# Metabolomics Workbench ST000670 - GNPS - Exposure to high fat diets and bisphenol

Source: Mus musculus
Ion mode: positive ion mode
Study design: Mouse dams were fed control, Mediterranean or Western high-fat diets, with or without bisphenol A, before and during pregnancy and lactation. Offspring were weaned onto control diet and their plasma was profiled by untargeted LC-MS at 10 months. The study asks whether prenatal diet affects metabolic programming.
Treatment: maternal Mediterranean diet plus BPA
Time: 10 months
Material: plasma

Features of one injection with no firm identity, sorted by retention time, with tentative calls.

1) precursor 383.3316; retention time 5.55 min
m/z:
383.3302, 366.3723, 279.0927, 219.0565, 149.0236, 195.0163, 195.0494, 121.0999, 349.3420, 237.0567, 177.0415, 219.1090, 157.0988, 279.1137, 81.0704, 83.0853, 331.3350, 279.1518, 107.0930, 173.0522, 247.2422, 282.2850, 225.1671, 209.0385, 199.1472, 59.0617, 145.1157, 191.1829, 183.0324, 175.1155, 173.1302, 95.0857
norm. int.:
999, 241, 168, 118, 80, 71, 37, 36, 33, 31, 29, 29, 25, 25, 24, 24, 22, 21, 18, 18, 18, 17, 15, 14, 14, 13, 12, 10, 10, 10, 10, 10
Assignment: Best ion formula, uncertain: C27H43O+. This spectrum alone may not be enough to confirm it.

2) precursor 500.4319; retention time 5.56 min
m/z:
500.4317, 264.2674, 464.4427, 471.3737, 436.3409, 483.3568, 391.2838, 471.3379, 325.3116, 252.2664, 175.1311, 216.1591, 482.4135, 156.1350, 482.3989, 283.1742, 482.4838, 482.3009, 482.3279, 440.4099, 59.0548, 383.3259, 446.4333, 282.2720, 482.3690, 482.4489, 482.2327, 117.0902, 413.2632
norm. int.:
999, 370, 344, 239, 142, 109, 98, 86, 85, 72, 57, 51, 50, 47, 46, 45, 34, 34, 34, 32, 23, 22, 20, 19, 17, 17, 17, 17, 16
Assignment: Best ion formula, uncertain: C29H58NO5+. This scan alone may not settle the call.

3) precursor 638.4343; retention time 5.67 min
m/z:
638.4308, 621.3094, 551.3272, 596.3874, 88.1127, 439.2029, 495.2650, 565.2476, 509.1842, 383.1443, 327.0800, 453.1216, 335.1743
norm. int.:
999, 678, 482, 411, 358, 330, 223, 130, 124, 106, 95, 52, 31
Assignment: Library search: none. No formula scored well. Neutral losses: C3H6 to 596.3874. Fragments with one fitting formula: 88.1127 C5H14N+.

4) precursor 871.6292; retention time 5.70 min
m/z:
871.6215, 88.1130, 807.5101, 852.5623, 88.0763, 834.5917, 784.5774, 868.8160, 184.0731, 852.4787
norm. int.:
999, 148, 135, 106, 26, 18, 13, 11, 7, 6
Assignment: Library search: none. No formula scored well. Fragments with one fitting formula: 88.1130 C5H14N+, 88.0763 C4H10NO+.

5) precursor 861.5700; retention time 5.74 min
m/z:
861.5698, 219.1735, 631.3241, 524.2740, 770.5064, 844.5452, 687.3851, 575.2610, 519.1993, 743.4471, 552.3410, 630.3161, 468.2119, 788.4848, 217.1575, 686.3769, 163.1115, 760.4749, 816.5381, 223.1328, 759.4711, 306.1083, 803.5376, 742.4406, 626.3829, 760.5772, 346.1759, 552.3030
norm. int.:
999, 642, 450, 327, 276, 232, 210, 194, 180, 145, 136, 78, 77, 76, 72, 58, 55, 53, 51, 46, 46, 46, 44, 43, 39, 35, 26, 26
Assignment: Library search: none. No formula scored well. Neutral losses: NH3 to 844.5452, C3H9NO2 to 770.5064.

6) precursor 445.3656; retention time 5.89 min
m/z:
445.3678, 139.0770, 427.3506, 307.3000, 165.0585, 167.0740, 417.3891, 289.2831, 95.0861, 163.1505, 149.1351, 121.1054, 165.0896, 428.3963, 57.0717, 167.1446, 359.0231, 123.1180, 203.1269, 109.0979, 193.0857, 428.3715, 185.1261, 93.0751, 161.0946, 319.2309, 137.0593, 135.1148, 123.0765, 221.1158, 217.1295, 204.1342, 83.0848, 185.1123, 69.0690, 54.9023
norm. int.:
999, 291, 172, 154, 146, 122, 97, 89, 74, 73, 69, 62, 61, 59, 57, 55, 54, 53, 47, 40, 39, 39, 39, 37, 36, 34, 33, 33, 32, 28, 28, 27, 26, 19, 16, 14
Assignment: Composition C29H49O3+; not identified further. This scan alone may not settle the call.

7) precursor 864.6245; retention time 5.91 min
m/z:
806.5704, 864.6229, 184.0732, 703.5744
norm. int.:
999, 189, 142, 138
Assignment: Tentatively the lipid Hex2Cer 34:1;O2 (C46H87NO13, [M+H]+). What was isolated is the M+2 isotope of that ion. Estimated probability 0.54.

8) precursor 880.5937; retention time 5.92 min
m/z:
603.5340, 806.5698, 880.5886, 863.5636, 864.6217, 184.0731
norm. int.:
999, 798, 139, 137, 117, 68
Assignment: Composition C45H87NO13P+; not identified further. Likely class: Glycerophospholipids. This scan alone may not settle the call. Estimated probability 0.91.
Peak assignments: 184.0731 = C5H15NO4P+; 603.5340 = C39H71O4+; 863.5636 = C45H84O13P+ (NH3 lost); 880.5886 = precursor
